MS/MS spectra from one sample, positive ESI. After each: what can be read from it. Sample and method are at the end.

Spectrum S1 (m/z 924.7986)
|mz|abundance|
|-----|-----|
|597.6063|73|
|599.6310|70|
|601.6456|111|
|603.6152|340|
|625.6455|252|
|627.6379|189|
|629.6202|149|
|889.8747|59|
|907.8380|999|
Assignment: Ion formula probably C59H106NO6+. tR 1664 s.

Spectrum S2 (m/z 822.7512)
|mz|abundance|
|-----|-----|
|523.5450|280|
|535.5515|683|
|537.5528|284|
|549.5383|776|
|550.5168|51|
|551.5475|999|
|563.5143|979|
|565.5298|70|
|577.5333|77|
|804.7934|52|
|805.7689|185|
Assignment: Ion formula probably C51H100NO6+. tR 1661 s.

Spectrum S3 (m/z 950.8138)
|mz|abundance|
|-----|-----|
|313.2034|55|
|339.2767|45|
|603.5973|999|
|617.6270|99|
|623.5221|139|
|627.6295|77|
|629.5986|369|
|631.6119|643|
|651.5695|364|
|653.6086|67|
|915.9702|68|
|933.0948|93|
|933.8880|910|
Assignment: Ion formula probably C61H108NO6+. tR 1676 s.

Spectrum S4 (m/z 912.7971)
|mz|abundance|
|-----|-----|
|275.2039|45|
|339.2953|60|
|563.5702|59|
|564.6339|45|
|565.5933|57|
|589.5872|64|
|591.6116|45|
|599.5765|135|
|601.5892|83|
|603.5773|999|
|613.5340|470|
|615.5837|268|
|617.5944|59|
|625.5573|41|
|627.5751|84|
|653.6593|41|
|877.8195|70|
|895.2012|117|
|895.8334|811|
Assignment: The ion is C58H106NO6+. A better scan would help confirm this. tR 1666 s.

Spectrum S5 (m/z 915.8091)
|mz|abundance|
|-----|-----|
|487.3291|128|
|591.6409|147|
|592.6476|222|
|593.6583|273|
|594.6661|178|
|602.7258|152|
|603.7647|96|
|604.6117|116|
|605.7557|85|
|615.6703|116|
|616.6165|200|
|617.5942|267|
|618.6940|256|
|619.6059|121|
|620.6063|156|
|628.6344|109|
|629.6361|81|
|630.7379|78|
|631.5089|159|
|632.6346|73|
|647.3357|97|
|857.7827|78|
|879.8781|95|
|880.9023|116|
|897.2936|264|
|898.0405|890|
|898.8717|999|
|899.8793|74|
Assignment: Ion formula probably C57H107N2O6+. This ion alone may not settle the call. tR 1676 s.

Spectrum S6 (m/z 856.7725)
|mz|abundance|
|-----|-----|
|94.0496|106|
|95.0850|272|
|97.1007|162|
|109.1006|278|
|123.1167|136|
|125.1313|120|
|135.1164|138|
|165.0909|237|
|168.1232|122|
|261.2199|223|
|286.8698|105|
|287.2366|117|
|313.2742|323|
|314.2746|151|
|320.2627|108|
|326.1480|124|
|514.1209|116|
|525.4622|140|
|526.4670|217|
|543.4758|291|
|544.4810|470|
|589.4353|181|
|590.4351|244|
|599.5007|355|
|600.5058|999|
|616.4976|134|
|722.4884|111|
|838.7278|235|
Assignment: Ion formula probably C55H102NO5+. A better scan would help confirm this. tR 1666 s.

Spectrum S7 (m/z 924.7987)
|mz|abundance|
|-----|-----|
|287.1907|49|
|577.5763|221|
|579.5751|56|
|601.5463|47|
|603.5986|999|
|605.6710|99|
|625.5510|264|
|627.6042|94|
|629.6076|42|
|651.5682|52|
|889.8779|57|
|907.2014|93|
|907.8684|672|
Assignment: Ion formula probably C59H106NO6+. tR 1674 s.

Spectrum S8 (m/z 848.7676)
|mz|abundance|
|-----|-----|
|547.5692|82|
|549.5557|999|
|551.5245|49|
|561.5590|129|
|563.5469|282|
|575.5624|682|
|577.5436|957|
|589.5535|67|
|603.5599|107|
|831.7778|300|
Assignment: Ion formula probably C53H102NO6+. Estimated probability 0.79. tR 1672 s.
Annotated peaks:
- m/z 603.5599 C39H73NO3+•
- m/z 589.5535 C39H73O3+
- m/z 561.5590 C38H73O2+

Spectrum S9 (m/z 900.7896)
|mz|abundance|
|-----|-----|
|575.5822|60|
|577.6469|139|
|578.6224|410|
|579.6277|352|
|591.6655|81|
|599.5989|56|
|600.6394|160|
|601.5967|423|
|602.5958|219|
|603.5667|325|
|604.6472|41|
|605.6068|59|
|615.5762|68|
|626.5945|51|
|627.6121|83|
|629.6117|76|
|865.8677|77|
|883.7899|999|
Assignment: Ion formula probably C57H104NO6+. What was isolated is the M+2 isotope of that ion. tR 1671 s.

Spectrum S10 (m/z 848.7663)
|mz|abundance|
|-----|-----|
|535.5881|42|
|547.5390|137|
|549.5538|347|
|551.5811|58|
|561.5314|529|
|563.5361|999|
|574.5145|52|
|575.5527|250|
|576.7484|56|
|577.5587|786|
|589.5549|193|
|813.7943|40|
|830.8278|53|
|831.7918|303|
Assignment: Ion formula probably C53H102NO6+. tR 1662 s.

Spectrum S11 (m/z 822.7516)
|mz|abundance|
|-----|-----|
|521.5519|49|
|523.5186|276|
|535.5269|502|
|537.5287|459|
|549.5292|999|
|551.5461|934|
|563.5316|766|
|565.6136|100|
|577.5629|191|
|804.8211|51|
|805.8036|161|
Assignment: The ion is C51H100NO6+. A better scan would help confirm this. tR 1670 s.

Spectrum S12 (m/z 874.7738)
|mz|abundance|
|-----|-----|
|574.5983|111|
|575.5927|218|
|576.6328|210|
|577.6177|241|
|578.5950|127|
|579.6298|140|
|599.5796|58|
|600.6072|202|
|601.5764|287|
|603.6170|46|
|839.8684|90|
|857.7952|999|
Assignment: Ion formula probably C55H102NO6+. What was isolated is the M+2 isotope of that ion. tR 1661 s.

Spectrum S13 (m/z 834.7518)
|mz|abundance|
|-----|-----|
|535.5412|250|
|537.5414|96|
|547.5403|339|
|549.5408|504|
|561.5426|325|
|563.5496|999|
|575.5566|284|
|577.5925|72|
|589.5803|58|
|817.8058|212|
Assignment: The ion is C52H100NO6+. A better scan would help confirm this. tR 1661 s.

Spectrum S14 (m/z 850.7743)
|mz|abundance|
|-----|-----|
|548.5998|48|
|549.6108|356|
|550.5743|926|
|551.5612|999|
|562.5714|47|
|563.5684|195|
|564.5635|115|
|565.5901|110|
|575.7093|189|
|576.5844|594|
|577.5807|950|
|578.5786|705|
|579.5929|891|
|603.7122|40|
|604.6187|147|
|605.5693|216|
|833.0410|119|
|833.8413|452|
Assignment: Ion formula probably C53H102NO6+. What was isolated is the M+2 isotope of that ion. tR 1674 s.

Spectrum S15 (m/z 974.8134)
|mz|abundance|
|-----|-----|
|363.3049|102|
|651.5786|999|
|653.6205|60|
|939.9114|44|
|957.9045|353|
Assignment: The ion is C63H108NO6+. A better scan would help confirm this. Estimated probability 0.98. tR 1672 s.
Annotated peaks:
- m/z 653.6205 C45H81O2+
- m/z 363.3049 C27H39+

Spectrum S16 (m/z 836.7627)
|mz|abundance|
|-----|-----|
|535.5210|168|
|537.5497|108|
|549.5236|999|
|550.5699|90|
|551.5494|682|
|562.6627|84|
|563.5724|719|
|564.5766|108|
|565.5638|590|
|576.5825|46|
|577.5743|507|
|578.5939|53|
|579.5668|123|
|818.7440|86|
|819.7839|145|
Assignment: The ion is C52H102NO6+. A better scan would help confirm this. tR 1669 s.

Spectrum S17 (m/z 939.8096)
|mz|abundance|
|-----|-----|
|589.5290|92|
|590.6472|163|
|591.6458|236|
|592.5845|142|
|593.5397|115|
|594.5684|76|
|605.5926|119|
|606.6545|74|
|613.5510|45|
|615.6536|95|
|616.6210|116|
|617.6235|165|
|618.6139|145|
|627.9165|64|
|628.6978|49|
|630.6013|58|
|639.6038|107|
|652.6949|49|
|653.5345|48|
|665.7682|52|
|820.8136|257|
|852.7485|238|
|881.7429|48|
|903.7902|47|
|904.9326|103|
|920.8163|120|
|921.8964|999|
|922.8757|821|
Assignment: Ion formula probably C59H107N2O6+. This ion alone may not settle the call. tR 1663 s.

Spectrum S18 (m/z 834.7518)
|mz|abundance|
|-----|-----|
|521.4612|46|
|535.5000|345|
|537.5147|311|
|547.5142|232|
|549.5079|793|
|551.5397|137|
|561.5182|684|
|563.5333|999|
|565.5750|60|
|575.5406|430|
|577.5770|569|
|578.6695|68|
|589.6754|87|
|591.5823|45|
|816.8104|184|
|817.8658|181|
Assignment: Ion formula probably C52H100NO6+. tR 1670 s.

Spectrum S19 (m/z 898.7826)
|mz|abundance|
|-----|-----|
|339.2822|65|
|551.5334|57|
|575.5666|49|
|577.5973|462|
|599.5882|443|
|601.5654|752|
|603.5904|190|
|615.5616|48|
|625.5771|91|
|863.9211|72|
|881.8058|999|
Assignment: Ion formula probably C57H104NO6+. A better scan would help confirm this. tR 1668 s.

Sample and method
Source given for the study: soil microbial community
Mass spectrometer: LTQ Orbitrap Velos Pro
Time: 0 min after wet-up
Treatment: dry soil, no rewetting
Method: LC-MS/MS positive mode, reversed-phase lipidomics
Material: arid grassland soil
Project: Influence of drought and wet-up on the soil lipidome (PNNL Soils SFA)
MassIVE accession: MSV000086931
